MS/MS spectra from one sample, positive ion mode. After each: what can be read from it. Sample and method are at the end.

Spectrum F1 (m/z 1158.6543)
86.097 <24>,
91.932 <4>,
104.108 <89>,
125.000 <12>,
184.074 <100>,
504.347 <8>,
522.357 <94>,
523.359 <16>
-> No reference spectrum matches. Formula: undetermined. Fragments with one fitting formula: 104.108 C5H14NO+, 86.097 C5H12N+. Often a marker: 104.108 (choline); isomers are possible. RT 248 s.

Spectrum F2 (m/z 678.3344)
57.071 <17> C4H9+,
83.050 <26> C5H7O+,
141.070 <4> C11H9+,
147.117 <24> C11H15+,
175.016 <4> C6H8O4P+,
227.047 <4> C10H12O4P+,
239.047 <9>,
337.024 <55>,
338.028 <4>,
393.087 <27> C15H23O8P2+,
469.118 <13> C21H27O8P2+,
525.181 <45> C25H35O8P2+,
526.185 <8>,
581.244 <73> C29H43O8P2+,
582.247 <16>,
637.306 <100> C33H51O8P2+,
638.310 <25>
-> Best ion formula, uncertain: C35H54NO8P2+. This ion alone may not settle the call. (p = 0.67). RT 248 s.

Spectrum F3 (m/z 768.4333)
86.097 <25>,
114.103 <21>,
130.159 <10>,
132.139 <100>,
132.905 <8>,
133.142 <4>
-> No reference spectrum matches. Formula: undetermined. Fragments with one fitting formula: 132.139 C7H18NO+, 130.159 C8H20N+, 86.097 C5H12N+. Often a marker: 86.097 (leucine or isoleucine immonium); isomers are possible. RT 248 s.

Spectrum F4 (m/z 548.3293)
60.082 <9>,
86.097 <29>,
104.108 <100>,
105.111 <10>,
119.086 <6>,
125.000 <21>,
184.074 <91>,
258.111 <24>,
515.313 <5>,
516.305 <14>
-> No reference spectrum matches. Formula: undetermined. Losses from the precursor: CH4O to 516.305. Fragments with one fitting formula: 119.086 C9H11+, 104.108 C5H14NO+, 86.097 C5H12N+, 60.082 C3H10N+. Often a marker: 104.108 (choline); isomers are possible. RT 249 s.

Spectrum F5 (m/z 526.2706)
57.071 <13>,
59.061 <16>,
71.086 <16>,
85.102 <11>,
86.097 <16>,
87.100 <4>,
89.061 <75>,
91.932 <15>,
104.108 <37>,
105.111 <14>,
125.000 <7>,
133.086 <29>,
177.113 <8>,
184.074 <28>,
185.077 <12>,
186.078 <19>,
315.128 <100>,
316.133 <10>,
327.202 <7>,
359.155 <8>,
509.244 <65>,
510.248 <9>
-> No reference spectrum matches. Formula: undetermined. Fragments with one fitting formula: 104.108 C5H14NO+, 89.061 C4H9O2+, 86.097 C5H12N+, 85.102 C6H13+, 71.086 C5H11+, 59.061 C2H7N2+, 57.071 C4H9+. Often a marker: 104.108 (choline), 89.061 (polyethylene glycol unit); isomers are possible. RT 249 s.

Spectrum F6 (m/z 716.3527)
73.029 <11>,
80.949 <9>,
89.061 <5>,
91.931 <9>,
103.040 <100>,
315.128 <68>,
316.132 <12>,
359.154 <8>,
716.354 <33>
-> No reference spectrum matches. Formula candidates: C34H54NO15+ (score 0.09, explains 78%). Fragments with one fitting formula: 103.040 C4H7O3+, 89.061 C4H9O2+, 73.029 C3H5O2+. RT 249 s.

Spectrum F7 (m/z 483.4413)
57.071 <46> C4H9+,
59.061 <13>,
71.086 <58> C5H11+,
85.102 <31> C6H13+,
89.061 <100>,
101.060 <20> C5H9O2+,
104.108 <7>,
111.045 <21> C6H7O2+,
129.055 <35> C6H9O3+,
133.086 <40>,
147.066 <20> C6H11O4+,
177.114 <7>,
184.073 <12>,
283.177 <7>,
315.127 <20>,
316.132 <17>,
317.125 <66>,
361.152 <6>,
465.218 <6>,
465.373 <6>,
466.221 <22>,
467.217 <59>
-> Best ion formula, uncertain: C30H59O4+. (p = 0.57). RT 251 s.
Candidates for C30H58O4 [M+H]+, with the chance of each: didodecyl hexanedioate, CCCCCCCCCCCCOC(=O)CCCCC(=O)OCCCCCCCCCCCC (5%); bis(10-methylundecyl) hexanedioate, CC(C)CCCCCCCCCOC(=O)CCCCC(=O)OCCCCCCCCCC(C)C (5%); not listed (90%)

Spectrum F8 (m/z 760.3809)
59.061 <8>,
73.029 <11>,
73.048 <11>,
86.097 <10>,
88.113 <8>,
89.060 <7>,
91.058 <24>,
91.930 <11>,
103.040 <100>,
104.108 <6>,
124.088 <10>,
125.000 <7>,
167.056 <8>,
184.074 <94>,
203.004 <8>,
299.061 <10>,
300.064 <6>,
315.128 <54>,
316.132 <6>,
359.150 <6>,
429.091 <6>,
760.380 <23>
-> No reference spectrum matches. Formula: undetermined. Fragments with one fitting formula: 104.108 C5H14NO+, 103.040 C4H7O3+, 89.060 C4H9O2+, 88.113 C5H14N+, 86.097 C5H12N+, 73.029 C3H5O2+, 59.061 C2H7N2+. RT 251 s.

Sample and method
Sample origin: Homo sapiens
Acquired on: Q-Exactive
Preparation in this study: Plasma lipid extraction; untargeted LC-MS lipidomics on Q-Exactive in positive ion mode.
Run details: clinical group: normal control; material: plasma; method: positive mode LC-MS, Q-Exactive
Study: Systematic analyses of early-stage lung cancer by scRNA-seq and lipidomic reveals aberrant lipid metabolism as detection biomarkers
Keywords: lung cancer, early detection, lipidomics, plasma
